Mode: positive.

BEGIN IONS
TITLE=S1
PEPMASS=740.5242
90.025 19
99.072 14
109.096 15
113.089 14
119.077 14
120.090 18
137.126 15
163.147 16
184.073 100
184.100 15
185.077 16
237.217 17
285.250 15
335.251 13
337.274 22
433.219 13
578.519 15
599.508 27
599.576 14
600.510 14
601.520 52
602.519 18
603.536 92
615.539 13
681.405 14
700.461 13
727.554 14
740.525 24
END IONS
Ion formula probably C41H75NO8P+. Class: Glycerophospholipids. Eluted at 8.8 min.
Fragment ions: 163.147 = C12H19+ | 337.274 = C21H37O3+ | 600.510 = C35H71NO4P+ | 601.520 = C39H69O4+ | 603.536 = C39H71O4+ | 740.525 = precursor

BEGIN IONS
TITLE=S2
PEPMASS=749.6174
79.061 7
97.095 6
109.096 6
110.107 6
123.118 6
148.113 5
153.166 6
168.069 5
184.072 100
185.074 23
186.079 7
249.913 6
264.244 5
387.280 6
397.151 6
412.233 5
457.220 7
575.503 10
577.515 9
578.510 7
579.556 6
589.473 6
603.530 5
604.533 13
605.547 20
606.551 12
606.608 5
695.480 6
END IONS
Probably PC O-33:1, C41H82NO7P, as [M+NH4]+. Eluted at 8.8 min.
Fragment ions: 123.118 = C9H15+ | 148.113 = C10H14N+ | 606.551 = C35H77NO4P+

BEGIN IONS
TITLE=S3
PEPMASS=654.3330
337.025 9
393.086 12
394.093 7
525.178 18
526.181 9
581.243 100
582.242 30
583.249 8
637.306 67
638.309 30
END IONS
Ion formula probably C33H54NO8P2+. This spectrum alone may not be enough to confirm it. Eluted at 8.6 min.
Chance of each structure for C33H50O8P2 [M+NH4]+: CC(C)(C)c1ccc(OP2(=O)OCC3(CO2)COP(=O)(Oc2ccc(C(C)(C)C)cc2C(C)(C)C)OC3)c(C(C)(C)C)c1 25% | not listed 75%
Fragment ions: 393.086 = C15H23O8P2+ | 525.178 = C25H35O8P2+ | 581.243 = C29H43O8P2+ (loss of C4H11N) | 637.306 = C33H51O8P2+ (loss of NH3)

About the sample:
Organism listed for the study: Homo sapiens
MS platform: maXis
Preparation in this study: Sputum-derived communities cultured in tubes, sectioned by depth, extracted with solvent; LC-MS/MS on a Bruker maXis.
Study design: Cultured microbial communities from cystic fibrosis sputum were grown in tubes and sectioned along an oxygen gradient. Tubes were treated with antibiotics (tobramycin) or left untreated, and sections were profiled by LC-MS.
Material: sputum culture section
Study: 3D WinCF Tubes
Accession: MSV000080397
